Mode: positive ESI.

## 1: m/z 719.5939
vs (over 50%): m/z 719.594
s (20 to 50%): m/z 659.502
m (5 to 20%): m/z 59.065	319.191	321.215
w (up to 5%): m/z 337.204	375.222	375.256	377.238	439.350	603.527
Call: Ion formula C43H79N2O6+; adduct and structure open. Another ion of the same compound would help confirm this. Retention 8.2 min.

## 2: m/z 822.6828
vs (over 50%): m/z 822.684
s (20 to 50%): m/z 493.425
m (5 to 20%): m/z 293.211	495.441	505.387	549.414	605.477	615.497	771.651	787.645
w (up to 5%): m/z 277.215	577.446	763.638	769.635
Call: Peaks explained: 787.645 C49H87O7+, 605.477 C37H65O6+, 549.414 C33H57O6+, 493.425 C31H57O4+. Best ion formula, uncertain: C49H92NO8+. Retention 8.2 min.

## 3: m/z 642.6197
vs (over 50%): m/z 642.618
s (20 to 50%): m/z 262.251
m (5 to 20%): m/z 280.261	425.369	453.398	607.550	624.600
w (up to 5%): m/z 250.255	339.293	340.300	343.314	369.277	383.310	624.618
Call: Best ion formula, uncertain: C43H80NO2+. Another ion of the same compound would help confirm this. Retention 8.4 min.

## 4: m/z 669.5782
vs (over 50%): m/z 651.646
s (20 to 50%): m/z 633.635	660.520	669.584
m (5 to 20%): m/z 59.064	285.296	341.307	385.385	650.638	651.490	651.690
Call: Likely inorganic or metal-containing ion. Retention 8.4 min.

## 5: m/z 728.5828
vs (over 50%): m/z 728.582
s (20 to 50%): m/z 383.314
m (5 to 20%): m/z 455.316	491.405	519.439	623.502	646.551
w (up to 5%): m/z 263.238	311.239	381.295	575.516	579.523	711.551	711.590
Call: Best ion formula, uncertain: C43H79NNaO6+. Another ion of the same compound would help confirm this. Retention 8.4 min.

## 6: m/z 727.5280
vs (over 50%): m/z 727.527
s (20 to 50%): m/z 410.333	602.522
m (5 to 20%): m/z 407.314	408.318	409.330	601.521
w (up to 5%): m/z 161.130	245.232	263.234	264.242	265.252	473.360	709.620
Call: Best ion formula, uncertain: C43H76KO6+. Retention 8.6 min.

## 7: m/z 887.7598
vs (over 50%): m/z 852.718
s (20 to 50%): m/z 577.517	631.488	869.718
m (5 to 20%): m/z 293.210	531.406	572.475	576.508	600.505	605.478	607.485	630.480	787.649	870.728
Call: Best ion formula, uncertain: C51H104N2O7P+. Another ion of the same compound would help confirm this. Retention 8.7 min.

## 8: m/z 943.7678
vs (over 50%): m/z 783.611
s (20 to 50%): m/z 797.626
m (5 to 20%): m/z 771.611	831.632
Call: Best ion formula, uncertain: C57H103N2O8+. Another ion of the same compound would help confirm this. Retention 8.7 min.

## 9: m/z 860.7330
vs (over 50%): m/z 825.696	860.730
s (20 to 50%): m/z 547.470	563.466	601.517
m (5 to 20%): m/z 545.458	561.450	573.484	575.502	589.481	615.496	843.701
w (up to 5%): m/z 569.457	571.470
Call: Fragment formulas: 825.696 C53H93O6+, 615.496 C39H67O5+, 601.517 C39H69O4+, 563.466 C35H63O5+, 561.450 C35H61O5+, 547.470 C35H63O4+. Best ion formula, uncertain: C53H98NO7+. Retention 8.8 min.

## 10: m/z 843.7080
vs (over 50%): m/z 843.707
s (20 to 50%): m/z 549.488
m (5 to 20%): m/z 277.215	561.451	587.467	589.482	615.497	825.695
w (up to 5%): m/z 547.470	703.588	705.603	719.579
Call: Best ion formula, uncertain: C53H95O7+. Another ion of the same compound would help confirm this. Retention 8.9 min.

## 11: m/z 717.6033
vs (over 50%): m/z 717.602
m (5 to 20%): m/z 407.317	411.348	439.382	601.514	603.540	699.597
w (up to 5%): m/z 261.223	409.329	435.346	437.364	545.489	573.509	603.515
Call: Main product ions: 699.597 C45H79O5+, 411.348 C25H47O4+, 407.317 C25H43O4+. Best ion formula, uncertain: C45H81O6+. Retention 9.0 min.

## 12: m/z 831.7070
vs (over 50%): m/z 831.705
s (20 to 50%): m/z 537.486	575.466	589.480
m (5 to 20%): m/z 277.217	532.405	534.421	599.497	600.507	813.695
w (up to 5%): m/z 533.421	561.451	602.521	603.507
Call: Best ion formula, uncertain: C52H95O7+. Another ion of the same compound would help confirm this. Retention 9.0 min.

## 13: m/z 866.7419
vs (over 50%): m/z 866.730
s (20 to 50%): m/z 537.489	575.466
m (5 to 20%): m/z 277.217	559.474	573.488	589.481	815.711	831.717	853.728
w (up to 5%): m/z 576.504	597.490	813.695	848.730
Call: Best ion formula, uncertain: C52H100NO8+. Retention 9.0 min.

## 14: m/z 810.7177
vs (over 50%): m/z 537.452	565.485
s (20 to 50%): m/z 184.073	489.396	495.443	523.474	551.504	593.515
m (5 to 20%): m/z 463.380	491.414	513.395	577.525	793.632	793.677
Call: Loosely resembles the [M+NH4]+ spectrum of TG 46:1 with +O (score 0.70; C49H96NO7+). Retention 9.1 min.

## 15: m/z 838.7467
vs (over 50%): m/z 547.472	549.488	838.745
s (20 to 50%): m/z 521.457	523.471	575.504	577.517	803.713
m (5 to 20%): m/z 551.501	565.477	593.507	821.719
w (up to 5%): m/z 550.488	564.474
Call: Main product ions: 821.719 C51H97O7+, 803.713 C51H95O6+, 577.517 C37H69O4+, 549.488 C35H65O4+, 523.471 C33H63O4+, 521.457 C33H61O4+. Ion C51H100NO7+, likely [M+NH4]+ of C51H96O7; structure open. Retention 9.1 min.

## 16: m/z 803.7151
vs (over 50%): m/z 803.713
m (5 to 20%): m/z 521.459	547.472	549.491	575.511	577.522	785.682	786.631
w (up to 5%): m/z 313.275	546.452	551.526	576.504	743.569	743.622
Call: Ion C51H95O6+, likely [M+H]+ of C51H94O6; structure open. Class: Glycerolipids. Retention 9.2 min.

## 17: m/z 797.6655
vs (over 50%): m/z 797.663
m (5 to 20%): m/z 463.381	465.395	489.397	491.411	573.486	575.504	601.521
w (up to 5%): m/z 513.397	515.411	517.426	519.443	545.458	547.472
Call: Assigned ions: 601.521 C39H69O4+, 465.395 C29H53O4+. Ion C51H89O6+, likely [M+H]+ of C51H88O6; structure open. Retention 9.3 min.

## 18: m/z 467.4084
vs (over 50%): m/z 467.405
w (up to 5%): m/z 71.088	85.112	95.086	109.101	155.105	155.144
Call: Low-mass fragments fit 155.144 C10H19O+, 109.101 C8H13+, 95.086 C7H11+. Retention 9.4 min.

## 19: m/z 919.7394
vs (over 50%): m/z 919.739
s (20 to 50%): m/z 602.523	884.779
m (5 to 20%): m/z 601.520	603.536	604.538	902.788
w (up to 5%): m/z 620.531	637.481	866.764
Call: Ion formula C57H100NaO7+; adduct and structure open. Another ion of the same compound would help confirm this. Retention 9.4 min.

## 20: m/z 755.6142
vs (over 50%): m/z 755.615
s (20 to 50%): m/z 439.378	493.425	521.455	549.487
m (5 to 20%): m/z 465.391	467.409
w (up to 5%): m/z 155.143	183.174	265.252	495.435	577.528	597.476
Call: Best ion formula, uncertain: C46H84NaO6+. Retention 9.5 min.

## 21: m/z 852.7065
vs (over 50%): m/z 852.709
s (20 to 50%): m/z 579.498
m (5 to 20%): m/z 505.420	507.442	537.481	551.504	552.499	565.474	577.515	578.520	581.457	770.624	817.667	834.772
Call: Fragment formulas: 579.498 C36H67O5+, 552.499 C34H66NO4+, 551.504 C35H67O4+, 507.442 C32H59O4+. Best ion formula, uncertain: C54H94NO6+. Retention 9.6 min.

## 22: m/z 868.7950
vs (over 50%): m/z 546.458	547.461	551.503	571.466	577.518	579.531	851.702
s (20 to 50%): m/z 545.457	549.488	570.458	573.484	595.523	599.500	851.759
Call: Best ion formula, uncertain: C53H106NO7+. This spectrum alone may not be enough to confirm it. Retention 9.6 min.

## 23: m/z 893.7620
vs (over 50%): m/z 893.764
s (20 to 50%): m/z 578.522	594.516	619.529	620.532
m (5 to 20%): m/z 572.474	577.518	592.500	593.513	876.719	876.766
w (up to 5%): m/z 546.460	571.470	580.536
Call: Best ion formula, uncertain: C58H101O6+. Another ion of the same compound would help confirm this. Retention 9.8 min.

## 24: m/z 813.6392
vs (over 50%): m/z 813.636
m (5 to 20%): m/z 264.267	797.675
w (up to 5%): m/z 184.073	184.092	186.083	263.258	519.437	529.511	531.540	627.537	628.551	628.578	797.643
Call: Ion formula C49H90KO6+; adduct and structure open. Another ion of the same compound would help confirm this. Retention 9.9 min.

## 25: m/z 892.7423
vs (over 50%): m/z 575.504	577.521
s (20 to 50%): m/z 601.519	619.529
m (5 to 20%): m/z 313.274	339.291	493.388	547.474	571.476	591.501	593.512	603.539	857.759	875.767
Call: Best ion formula, uncertain: C55H99NNaO6+. Another ion of the same compound would help confirm this. Retention 9.9 min.

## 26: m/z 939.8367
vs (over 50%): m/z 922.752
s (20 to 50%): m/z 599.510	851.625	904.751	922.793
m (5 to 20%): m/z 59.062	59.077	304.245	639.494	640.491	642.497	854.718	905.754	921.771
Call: Best ion formula, uncertain: C61H111O6+. Retention 10.1 min.

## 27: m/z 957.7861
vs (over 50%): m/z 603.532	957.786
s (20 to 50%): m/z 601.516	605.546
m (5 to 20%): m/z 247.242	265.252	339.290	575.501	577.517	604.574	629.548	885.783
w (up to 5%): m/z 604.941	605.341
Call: Assigned ions: 605.546 C37H74NaO4+, 247.242 C18H31+. Best ion formula, uncertain: C61H106NaO6+. Retention 10.6 min.

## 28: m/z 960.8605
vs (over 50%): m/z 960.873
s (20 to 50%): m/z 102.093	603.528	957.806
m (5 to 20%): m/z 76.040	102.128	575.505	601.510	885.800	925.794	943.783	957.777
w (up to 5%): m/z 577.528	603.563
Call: Low-mass fragments fit 102.128 C6H16N+, 76.040 C2H6NO2+. Retention 10.6 min.

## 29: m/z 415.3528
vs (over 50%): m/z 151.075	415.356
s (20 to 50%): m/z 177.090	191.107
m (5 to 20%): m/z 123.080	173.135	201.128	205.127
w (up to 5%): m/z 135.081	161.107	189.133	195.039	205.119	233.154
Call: Formula candidates: C23H47N2O4+ (61% of fragment height). The first would be C23H46N2O4 as [M+H]+. If C23H47N2O4+: assigned ions: 191.107 C12H15O2+, 151.075 C9H11O2+. Retention 10.8 min.

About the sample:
Species named by the depositors: Homo sapiens/Rattus norvegicus
Study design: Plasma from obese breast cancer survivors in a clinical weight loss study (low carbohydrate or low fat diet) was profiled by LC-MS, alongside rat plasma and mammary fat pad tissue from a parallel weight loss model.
Run details: method: QTOF positive mode
Project: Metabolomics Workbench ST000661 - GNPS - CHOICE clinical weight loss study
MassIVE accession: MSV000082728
